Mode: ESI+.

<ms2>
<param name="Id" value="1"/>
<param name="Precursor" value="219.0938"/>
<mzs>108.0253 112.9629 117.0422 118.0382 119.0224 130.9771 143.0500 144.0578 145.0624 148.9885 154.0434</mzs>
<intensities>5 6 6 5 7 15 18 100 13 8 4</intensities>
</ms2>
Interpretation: Reads as inorganic or metal-containing ion. This scan alone may not settle the call. Eluted at 1.7 min.

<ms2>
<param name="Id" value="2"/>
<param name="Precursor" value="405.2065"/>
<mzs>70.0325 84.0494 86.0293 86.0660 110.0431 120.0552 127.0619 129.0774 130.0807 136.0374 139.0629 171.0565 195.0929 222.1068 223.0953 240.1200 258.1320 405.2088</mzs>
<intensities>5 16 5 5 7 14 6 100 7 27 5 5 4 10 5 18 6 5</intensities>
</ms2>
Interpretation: Likely magnesium adduct ion: MgC14H34N2O8Na+. Eluted at 2.3 min.

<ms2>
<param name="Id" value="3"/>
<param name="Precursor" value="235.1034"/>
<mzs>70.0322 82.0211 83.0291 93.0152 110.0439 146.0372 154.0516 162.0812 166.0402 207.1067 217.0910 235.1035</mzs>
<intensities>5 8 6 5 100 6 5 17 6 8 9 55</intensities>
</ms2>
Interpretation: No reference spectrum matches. Tentative formulas, best first: C7H15N4O5+ (score 0.14, explains 6%). Eluted at 0.3 min.

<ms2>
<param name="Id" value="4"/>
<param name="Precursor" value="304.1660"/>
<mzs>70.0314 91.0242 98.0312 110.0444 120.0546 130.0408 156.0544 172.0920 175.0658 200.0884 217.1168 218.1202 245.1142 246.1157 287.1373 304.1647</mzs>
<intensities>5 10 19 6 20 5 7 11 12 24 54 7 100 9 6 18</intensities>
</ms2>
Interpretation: Likely magnesium adduct ion: MgC14H29O3Cl+. Eluted at 1.1 min.

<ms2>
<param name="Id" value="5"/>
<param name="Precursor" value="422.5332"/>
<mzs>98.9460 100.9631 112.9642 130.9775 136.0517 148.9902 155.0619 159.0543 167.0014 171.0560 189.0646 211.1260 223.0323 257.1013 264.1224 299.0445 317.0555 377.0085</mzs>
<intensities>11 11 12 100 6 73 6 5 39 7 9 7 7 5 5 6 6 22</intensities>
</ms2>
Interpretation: Reads as inorganic or metal-containing ion. Eluted at 1.3 min.

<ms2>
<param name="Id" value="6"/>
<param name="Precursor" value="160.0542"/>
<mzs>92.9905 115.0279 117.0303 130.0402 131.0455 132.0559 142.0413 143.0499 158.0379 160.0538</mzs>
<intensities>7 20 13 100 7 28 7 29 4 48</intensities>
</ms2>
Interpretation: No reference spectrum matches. No formula scored well. Eluted at 0.5 min.

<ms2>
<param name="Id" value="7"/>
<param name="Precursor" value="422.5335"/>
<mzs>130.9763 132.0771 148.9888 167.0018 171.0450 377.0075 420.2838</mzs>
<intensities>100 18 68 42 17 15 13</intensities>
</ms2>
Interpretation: Reads as inorganic or metal-containing ion. Eluted at 5.4 min.

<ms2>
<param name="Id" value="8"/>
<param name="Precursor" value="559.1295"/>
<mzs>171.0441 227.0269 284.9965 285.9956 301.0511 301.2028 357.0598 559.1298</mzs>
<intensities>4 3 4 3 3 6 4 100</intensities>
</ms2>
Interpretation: Ion formula probably C26H25ClN6NaO3S+. This scan alone may not settle the call. Eluted at 6.2 min.
Structure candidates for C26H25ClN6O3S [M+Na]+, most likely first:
0.08 N#CCCN(C1CCCC1)S(=O)(=O)c1ccc(Nc2ncc3c(n2)-c2ccc(Cl)cc2NC(=O)C3)cc1
0.03 [C-]#[N+]CCN(C1CCCC1)S(=O)(=O)c1ccc(Nc2ncc3c(n2)-c2ccc(Cl)cc2NC(=O)C3)cc1
0.89 not listed

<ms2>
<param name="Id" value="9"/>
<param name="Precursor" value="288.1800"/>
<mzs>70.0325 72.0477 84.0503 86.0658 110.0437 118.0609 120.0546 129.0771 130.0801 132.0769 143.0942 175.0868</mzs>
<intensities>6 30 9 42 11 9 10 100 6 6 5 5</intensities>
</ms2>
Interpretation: Likely magnesium adduct ion: MgC13H28O5+. Eluted at 2.4 min.

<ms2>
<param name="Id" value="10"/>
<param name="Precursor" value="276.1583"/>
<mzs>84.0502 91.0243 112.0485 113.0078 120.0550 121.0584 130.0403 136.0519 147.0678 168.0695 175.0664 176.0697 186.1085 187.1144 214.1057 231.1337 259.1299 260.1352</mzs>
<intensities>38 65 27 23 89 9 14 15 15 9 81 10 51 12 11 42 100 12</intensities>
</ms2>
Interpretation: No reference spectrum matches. No formula scored well. Eluted at 0.8 min.

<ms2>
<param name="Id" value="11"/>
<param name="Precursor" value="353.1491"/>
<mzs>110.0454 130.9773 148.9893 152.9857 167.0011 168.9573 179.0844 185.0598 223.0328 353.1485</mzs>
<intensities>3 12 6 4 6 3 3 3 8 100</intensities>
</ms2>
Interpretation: Ion formula probably C18H22N2NaO4+. This scan alone may not settle the call. Eluted at 4.2 min.

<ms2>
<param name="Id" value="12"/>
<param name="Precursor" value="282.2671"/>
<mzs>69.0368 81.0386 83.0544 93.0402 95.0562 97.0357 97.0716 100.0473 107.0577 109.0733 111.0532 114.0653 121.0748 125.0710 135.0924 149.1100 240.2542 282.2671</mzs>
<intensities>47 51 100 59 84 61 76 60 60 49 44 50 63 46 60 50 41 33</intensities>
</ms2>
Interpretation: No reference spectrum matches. No formula scored well. Eluted at 6.0 min.

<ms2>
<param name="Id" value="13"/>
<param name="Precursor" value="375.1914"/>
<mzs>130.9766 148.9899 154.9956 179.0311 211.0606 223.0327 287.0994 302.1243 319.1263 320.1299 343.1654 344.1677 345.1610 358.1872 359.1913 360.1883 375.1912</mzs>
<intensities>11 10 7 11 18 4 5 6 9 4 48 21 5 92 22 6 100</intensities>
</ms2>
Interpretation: Ion formula probably C20H27N2O5+. This ion alone may not settle the call. Eluted at 4.6 min.

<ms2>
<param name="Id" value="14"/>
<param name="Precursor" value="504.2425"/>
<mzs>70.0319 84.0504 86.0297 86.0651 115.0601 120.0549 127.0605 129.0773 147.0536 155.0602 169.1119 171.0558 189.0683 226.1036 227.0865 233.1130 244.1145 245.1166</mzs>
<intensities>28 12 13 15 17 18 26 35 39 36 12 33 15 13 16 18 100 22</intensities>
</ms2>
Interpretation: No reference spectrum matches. No formula scored well. Eluted at 2.6 min.

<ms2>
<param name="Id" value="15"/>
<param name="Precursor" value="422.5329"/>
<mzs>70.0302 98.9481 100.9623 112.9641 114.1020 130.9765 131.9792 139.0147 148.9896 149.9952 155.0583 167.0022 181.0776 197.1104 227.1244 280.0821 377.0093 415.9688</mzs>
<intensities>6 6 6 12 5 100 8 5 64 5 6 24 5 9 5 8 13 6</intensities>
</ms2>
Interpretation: Reads as inorganic or metal-containing ion. Eluted at 2.0 min.

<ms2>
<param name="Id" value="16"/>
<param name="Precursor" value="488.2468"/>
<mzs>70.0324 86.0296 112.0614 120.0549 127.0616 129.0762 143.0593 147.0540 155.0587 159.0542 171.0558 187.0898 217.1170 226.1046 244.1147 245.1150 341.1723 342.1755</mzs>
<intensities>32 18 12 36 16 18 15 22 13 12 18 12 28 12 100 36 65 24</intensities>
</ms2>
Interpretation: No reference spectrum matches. No formula scored well. Eluted at 2.3 min.

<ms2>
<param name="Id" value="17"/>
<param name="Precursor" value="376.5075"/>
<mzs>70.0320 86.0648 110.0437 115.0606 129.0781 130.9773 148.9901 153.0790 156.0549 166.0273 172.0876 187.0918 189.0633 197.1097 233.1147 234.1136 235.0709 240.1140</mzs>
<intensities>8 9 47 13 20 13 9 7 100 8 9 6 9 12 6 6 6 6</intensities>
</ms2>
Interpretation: Reads as inorganic or metal-containing ion. This scan alone may not settle the call. Eluted at 0.8 min.

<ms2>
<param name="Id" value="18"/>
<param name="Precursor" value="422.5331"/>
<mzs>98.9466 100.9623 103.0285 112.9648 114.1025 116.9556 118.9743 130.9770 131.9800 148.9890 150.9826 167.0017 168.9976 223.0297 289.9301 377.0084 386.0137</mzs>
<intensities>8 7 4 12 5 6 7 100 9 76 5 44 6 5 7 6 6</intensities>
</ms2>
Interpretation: Reads as inorganic or metal-containing ion. Eluted at 4.6 min.

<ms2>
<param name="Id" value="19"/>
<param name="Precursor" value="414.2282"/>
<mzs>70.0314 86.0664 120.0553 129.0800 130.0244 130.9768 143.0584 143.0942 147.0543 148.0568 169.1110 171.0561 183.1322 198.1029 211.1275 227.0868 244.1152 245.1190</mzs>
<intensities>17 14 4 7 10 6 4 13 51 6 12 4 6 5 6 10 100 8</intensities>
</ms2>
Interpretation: Likely magnesium adduct ion: MgC18H36N3O4S+. Eluted at 1.6 min.

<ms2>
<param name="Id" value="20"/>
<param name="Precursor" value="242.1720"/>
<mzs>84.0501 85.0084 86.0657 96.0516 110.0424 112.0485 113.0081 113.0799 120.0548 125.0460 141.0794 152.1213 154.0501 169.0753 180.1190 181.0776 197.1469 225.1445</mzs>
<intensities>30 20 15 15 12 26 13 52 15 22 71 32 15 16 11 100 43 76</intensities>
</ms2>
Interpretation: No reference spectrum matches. No formula scored well. Mass differences fit NH3 to 225.1445. Eluted at 0.6 min.

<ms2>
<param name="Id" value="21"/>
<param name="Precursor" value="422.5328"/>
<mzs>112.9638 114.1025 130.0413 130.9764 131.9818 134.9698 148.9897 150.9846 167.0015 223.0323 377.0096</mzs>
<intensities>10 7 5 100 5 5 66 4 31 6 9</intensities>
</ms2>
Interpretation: Reads as inorganic or metal-containing ion. Eluted at 4.0 min.

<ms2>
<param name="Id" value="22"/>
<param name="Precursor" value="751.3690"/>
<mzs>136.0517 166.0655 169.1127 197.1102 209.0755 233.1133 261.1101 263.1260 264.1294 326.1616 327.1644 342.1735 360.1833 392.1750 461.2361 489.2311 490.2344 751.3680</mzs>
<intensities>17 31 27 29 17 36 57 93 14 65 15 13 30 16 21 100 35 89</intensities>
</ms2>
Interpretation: Ion formula probably C38H51N6O10+. The call may need more than this one scan. Eluted at 3.1 min.
Structure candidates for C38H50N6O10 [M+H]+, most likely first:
0.49 CC(C)C(NC(=O)C1CCCN1C(=O)C(N)Cc1ccc(O)cc1)C(=O)NC(CCC(=O)O)C(=O)N1CCCC1C(=O)NC(Cc1ccccc1)C(=O)O
0.51 not listed
Assigned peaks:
136.0517 C8H8O2+•
166.0655 C12H8N+
233.1133 C9H17N2O5+
261.1101 C11H13N6O2+
263.1260 C11H15N6O2+
326.1616 C17H20N5O2+
360.1833 C23H24N2O2+•
392.1750 C26H22N3O+
461.2361 C18H33N6O8+
489.2311 C19H33N6O9+
751.3680 precursor

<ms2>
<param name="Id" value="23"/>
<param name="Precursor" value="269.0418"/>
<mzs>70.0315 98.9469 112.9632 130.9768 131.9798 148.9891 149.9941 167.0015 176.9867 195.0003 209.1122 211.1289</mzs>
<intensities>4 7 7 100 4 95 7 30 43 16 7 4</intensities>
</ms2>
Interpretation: Reads as inorganic or metal-containing ion. Eluted at 1.4 min.

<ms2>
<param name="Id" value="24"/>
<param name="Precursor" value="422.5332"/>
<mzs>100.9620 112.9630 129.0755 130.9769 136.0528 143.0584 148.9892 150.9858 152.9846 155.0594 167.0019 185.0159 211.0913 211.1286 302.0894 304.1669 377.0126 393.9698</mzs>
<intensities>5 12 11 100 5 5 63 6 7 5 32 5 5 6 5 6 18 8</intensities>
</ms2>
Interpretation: Reads as inorganic or metal-containing ion. Eluted at 0.7 min.

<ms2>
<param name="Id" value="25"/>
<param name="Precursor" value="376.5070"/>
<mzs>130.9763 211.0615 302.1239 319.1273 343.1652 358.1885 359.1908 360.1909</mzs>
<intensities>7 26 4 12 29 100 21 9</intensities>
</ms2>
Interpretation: Reads as inorganic or metal-containing ion. This scan alone may not settle the call. Eluted at 4.6 min.

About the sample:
Source given for the study: Skin microbe isolates
Acquired on: impact HD
Preparation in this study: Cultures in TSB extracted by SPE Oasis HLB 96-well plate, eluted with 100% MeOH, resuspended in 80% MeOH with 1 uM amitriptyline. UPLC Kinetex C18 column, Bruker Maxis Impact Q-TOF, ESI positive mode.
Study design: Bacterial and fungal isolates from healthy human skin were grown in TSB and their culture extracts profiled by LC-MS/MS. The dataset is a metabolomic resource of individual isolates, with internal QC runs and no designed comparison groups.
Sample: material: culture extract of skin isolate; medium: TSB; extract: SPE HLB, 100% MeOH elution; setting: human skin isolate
Dataset: Human Skin Microbiome Isolates
MassIVE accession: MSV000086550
